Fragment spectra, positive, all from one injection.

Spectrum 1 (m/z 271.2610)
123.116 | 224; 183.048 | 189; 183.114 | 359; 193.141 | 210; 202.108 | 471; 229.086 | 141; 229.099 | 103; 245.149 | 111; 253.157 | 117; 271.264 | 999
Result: Best ion formula, uncertain: C17H35O2+. This scan alone may not settle the call. Observed at 706 s.

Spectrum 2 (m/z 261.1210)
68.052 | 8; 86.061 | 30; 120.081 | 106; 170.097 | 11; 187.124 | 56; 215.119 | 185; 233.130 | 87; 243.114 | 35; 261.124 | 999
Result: Likely cyclo(-L-Phe-D-6-Hyp), O=C1C(Cc2ccccc2)N=C(O)C2(O)CCCN12 or a close isomer (C14H16N2O3, [M+H]+). Class: Carboxylic acids and derivatives. Observed at 707 s.
Possible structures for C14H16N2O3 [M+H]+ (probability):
  cyclo(Phe-4-Hyp), O=C1C(Cc2ccccc2)N=C(O)C2CC(O)CN12 0.30
  cyclo(-L-Phe-D-6-Hyp), O=C1C(Cc2ccccc2)N=C(O)C2(O)CCCN12 0.22
  O=C1NC(Cc2ccccc2)C(=O)N2CCC(O)C12 0.08
  3S-hydroxylcyclo(S-Pro-S-Phe), O=C1NC(Cc2ccccc2)C(=O)N2C(O)CCC12 0.06
  other 0.34
Assigned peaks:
  261.124 C14H17N2O3+ (precursor)
  243.114 C14H15N2O2+ (loss of H2O)
  233.130 C13H17N2O2+ (loss of CO)
  215.119 C13H15N2O+ (loss of CH2O2)
  187.124 C12H15N2+ (loss of C2H2O3)
  170.097 C12H12N+ (loss of C2H5NO3)
  120.081 C8H10N+ (loss of C6H7NO3)
  86.061 C4H8NO+ (loss of C10H9NO2)

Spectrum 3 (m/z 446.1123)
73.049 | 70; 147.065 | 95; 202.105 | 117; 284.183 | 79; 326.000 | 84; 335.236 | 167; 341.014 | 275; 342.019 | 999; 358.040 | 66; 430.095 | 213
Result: No confident formula. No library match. Observed at 709 s.

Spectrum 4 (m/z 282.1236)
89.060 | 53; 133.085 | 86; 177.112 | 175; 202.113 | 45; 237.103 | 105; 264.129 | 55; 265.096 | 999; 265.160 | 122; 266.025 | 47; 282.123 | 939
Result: Mass differences fit CH3NO to 237.103. Formula candidates: C16H16N3O2+, score 0.79. Top candidate: [M+H]+ of C16H15N3O2. Under C16H16N3O2+: fragment formulas: 265.096 C16H13N2O2+, 237.103 C15H13N2O+. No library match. Observed at 716 s.

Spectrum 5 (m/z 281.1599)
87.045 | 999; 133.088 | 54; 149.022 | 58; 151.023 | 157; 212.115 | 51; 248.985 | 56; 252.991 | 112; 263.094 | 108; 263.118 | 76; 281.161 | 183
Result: Best ion formula, uncertain: C12H25O7+. This ion alone may not settle the call. Observed at 725 s.
Assigned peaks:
  281.161 C12H25O7+ (precursor)
  151.023 C4H7O6+ (loss of C8H18O)
  87.045 C4H7O2+ (loss of C8H18O5)

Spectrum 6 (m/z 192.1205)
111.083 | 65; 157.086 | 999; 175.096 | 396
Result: [M+NH4]+ of C8H14O4; best candidate, uncertain: Suberic acid, O=C(O)CCCCCCC(=O)O. Observed at 741 s.
Possible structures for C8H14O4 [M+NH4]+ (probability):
  Suberic acid, O=C(O)CCCCCCC(=O)O 0.53
  2-Propylglutaric acid, CCCC(CCC(=O)O)C(=O)O 0.05
  other 0.42
Assigned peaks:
  175.096 C8H15O4+ (loss of NH3)
  157.086 C8H13O3+ (loss of H2O + NH3)

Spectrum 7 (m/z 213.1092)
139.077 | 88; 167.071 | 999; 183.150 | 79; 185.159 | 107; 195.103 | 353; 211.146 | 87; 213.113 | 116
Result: Best ion formula, uncertain: C11H17O4+. This scan alone may not settle the call. Observed at 743 s.
Possible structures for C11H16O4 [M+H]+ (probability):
  CCOC(=O)C1=C(C)OC(CC(C)=O)C1 0.05
  4-(3-hydroxypropyl)-2,5-dimethoxyphenol, COc1cc(CCCO)c(OC)cc1O 0.04
  4-(3-hydroxypropyl)-2,3-dimethoxyphenol, COc1c(O)ccc(CCCO)c1OC 0.03
  2-(ethoxymethoxy)-1,3-dimethoxybenzene, CCOCOc1c(OC)cccc1OC 0.03
  other 0.85
Assigned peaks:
  213.113 C11H17O4+ (precursor)
  195.103 C11H15O3+ (loss of H2O)
  167.071 C9H11O3+ (loss of C2H6O)
  139.077 C8H11O2+ (loss of C3H6O2)

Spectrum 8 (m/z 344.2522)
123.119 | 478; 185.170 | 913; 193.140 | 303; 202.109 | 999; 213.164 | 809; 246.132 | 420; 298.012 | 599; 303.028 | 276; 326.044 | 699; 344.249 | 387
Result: Composition C17H34N3O4+; not identified further. This scan alone may not settle the call. Observed at 743 s.

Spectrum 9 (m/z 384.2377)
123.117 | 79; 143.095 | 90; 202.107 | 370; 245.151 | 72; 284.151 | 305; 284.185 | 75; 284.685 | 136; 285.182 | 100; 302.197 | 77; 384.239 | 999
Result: No confident formula. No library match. Observed at 748 s.

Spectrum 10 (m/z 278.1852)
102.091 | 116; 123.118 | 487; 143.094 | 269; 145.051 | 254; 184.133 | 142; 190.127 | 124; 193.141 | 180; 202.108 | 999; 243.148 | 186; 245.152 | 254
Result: Mass differences fit H2O + NH3 to 243.148. Low-mass fragments fit 123.118 C9H15+. No confident formula. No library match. Observed at 753 s.

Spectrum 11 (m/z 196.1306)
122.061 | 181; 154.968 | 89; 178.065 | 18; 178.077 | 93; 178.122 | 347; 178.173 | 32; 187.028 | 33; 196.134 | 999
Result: Mass differences fit H2O to 178.122. Formula candidates: C11H18NO2+, score 0.63. Top candidate: [M+H]+ of C11H17NO2. Under C11H18NO2+: fragments: 178.122 C11H16NO+, 122.061 C7H8NO+. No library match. Observed at 756 s.

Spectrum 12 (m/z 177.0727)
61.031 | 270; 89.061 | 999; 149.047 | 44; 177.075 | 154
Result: C7H13O5+; most likely C7H12O5 as [M+H]+. No structure assigned. Observed at 757 s.
Assigned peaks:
  177.075 C7H13O5+ (precursor)
  89.061 C4H9O2+ (loss of C3H4O3)

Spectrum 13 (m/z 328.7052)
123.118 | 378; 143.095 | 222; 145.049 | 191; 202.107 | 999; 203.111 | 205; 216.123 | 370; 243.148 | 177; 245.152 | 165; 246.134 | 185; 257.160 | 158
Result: Low-mass fragments fit 123.118 C9H15+. No confident formula. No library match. Observed at 759 s.

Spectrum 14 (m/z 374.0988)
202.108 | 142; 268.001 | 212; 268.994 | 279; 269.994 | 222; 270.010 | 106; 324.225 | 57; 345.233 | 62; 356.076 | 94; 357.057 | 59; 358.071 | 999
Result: Formula candidates: C15H18F2N3O4S+, score 0.60. Top candidate: [M+H]+ of C15H17F2N3O4S. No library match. Observed at 759 s.

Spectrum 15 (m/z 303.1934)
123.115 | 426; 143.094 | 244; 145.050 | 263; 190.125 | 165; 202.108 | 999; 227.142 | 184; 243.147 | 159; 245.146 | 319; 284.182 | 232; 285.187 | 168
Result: Mass differences fit H2O to 285.187. No confident formula. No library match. Observed at 760 s.

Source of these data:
Mass spectrometer: TripleTOF 5600
Run type: medium control
Treatment: 1 M NaCl (optimal)
Method: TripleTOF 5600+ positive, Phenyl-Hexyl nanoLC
Material: culture medium
Title: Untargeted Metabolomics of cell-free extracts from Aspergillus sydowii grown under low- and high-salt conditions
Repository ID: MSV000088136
